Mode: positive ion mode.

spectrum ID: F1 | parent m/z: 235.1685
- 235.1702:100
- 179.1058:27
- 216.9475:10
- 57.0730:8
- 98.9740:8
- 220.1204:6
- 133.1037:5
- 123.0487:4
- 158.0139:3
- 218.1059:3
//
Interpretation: Likely formula C15H22O2 ([M+H]+, ion C15H23O2+). Observed at 96 s.

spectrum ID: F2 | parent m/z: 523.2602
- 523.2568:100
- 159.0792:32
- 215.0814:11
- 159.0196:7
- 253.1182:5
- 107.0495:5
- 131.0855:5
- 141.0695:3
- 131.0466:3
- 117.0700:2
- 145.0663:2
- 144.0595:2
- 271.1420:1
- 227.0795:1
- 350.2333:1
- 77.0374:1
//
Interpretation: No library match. No confident formula. Low-mass fragments fit 141.0695 C11H9+, 131.0855 C10H11+, 117.0700 C9H9+, 107.0495 C7H7O+. Observed at 322 s.

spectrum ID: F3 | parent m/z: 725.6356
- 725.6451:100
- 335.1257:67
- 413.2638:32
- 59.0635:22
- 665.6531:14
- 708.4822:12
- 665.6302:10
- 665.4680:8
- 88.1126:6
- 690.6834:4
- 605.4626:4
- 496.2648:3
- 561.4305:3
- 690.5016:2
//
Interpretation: Ion formula probably C43H85N2O6+. This ion alone may not settle the call. Observed at 553 s.

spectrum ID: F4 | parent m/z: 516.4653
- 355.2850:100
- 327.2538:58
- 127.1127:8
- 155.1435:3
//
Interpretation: The ion is C30H62NO5+. Some main peaks are unassigned, so the spectrum may be mixed. Observed at 496 s.

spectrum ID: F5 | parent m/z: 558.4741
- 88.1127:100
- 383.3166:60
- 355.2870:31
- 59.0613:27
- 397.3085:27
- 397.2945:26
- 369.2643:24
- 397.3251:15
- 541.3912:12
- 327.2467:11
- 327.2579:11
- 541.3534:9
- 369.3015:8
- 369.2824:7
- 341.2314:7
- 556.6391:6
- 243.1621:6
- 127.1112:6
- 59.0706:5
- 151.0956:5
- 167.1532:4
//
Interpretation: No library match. No confident formula. Low-mass fragments fit 88.1127 C5H14N+, 59.0613 C2H7N2+. Observed at 534 s.

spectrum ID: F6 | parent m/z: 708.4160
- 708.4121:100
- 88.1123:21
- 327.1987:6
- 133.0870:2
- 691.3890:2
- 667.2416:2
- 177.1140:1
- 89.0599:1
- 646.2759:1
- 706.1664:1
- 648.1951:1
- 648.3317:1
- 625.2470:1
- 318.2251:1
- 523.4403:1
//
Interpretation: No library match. No confident formula. Low-mass fragments fit 89.0599 C4H9O2+, 88.1123 C5H14N+. Observed at 408 s.

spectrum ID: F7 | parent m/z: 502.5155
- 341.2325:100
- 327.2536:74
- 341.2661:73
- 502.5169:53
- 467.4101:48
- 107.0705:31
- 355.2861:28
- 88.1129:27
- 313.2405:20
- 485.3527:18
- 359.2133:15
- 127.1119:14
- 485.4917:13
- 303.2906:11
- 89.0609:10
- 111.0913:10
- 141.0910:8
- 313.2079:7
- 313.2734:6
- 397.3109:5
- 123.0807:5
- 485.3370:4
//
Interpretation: Ion formula probably C31H68NO3+. Observed at 506 s.

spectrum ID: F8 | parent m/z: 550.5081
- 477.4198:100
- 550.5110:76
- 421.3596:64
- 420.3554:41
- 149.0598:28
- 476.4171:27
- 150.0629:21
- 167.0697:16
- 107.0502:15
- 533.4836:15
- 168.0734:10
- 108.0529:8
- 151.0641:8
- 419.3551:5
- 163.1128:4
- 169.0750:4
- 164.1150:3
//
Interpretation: Ion formula probably C35H66NO3+. What was isolated is the M+2 isotope of that ion. Observed at 496 s.

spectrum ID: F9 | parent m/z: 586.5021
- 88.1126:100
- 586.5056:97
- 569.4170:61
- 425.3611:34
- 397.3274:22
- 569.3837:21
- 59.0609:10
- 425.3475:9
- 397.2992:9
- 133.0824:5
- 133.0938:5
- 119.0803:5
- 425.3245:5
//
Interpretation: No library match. No confident formula. Low-mass fragments fit 88.1126 C5H14N+, 59.0609 C2H7N2+. Observed at 187 s.

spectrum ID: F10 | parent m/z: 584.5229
- 549.4856:100 "C35H65O4+"
- 313.2712:25
- 567.5056:11
- 584.5267:9 "C35H70NO5+ precursor"
- 371.2197:9
- 567.3896:8
- 531.5118:8
- 311.2652:7
- 194.1070:6
- 69.0530:5
- 243.0198:5
- 371.2503:4
- 311.2508:4
- 531.1992:4
- 265.1545:4
- 239.2356:3
- 413.2659:3
- 133.0860:3
//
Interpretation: Likely formula C35H66O5 ([M+NH4]+, ion C35H70NO5+). Observed at 456 s.

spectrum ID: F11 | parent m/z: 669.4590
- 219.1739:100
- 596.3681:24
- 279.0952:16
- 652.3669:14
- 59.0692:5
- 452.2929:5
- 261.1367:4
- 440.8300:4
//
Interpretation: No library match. Tentative formulas, best first: C36H66N2O7P+ (77% of fragment height). Observed at 249 s.

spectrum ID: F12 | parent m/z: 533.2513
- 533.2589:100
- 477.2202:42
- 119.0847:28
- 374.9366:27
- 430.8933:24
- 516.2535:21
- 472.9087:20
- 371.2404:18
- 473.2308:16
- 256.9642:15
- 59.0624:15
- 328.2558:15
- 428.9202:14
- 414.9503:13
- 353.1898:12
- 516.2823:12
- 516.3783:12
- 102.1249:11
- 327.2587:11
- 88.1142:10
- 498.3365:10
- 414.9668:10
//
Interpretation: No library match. No confident formula. Mass differences fit C2H4O2 to 473.2308, C6H12O6 to 353.1898. Low-mass fragments fit 119.0847 C9H11+. Observed at 83 s.

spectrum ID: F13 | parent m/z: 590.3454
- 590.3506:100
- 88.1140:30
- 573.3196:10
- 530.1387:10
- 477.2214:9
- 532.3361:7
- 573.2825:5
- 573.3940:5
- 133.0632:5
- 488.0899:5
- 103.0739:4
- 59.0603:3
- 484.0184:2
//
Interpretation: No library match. No confident formula. Mass differences fit NH3 to 573.3196. Low-mass fragments fit 59.0603 C2H7N2+. Observed at 102 s.

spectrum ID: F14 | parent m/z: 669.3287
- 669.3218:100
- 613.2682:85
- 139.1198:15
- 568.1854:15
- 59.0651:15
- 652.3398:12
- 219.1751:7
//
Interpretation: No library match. Tentative formulas, best first: C41H46N2NaO5+ (59% of fragment height). Mass differences fit C4H8 to 613.2682. Observed at 187 s.

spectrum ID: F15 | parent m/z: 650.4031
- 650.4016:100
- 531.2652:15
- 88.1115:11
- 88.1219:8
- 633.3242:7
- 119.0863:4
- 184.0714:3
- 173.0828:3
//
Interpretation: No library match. No confident formula. Low-mass fragments fit 119.0863 C9H11+, 88.1115 C5H14N+. Observed at 102 s.

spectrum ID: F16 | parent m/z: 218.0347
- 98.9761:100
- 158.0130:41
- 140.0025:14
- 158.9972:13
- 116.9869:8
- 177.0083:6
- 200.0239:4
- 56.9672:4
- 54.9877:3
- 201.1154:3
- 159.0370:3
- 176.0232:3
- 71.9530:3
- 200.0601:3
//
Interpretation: Reads as calcium adduct ion (CaC6H12NO5+). Observed at 511 s.

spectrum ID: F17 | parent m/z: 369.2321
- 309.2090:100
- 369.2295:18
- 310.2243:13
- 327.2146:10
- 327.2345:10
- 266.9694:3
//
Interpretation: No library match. Tentative formulas, best first: C23H30FN2O+ (61% of fragment height). Observed at 155 s.

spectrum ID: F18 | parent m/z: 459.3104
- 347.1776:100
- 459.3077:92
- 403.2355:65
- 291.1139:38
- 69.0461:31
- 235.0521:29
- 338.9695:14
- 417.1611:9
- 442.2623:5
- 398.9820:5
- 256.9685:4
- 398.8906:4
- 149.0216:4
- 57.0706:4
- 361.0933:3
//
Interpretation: Ion formula probably C28H43O5+. Some main peaks are unassigned, so the spectrum may be mixed. Observed at 450 s.

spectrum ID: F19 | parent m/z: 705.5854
- 705.5880:100 "C39H82N2O6P+ precursor"
- 184.0726:34 "C5H15NO4P+"
- 703.4431:2
//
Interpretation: Likely formula C39H81N2O6P ([M+H]+, ion C39H82N2O6P+). A better scan would help confirm this. Observed at 367 s.

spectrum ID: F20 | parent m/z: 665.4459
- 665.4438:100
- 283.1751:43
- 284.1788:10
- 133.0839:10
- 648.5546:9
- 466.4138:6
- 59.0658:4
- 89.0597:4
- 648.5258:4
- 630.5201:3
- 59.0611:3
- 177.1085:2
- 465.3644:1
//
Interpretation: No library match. No confident formula. Low-mass fragments fit 89.0597 C4H9O2+, 59.0611 C2H7N2+. Observed at 418 s.

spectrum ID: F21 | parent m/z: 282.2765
- 282.2796:100 "C18H36NO+ precursor"
- 265.2524:16 "C18H33O+"
- 247.2418:15 "C18H31+"
- 180.9787:6
- 83.0861:5 "C6H11+"
- 135.1158:5 "C10H15+"
- 69.0719:4
- 95.0856:4 "C7H11+"
- 149.1326:4 "C11H17+"
- 55.0582:4
- 97.1016:3 "C7H13+"
- 121.1023:3
- 57.0732:3
- 177.1625:3
- 163.1481:2
- 125.0952:2 "C8H13O+"
- 240.2689:2 "C16H34N+"
- 111.1173:2 "C8H15+"
- 128.1070:2 "C7H14NO+"
- 111.0802:2 "C7H11O+"
- 71.0860:2 "C5H11+"
- 109.1004:2 "C8H13+"
//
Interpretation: A weak lead: FA 18:1 amide, C18H35NO, [M+H]+. Observed at 163 s.

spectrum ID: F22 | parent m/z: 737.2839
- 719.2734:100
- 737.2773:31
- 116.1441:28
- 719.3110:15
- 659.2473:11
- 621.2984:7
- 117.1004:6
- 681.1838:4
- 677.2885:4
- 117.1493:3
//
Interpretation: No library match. No confident formula. Mass differences fit H2O to 719.2734. Low-mass fragments fit 116.1441 C7H18N+. Observed at 287 s.

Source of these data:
Method: positive mode
Run type: pooled QC
Study: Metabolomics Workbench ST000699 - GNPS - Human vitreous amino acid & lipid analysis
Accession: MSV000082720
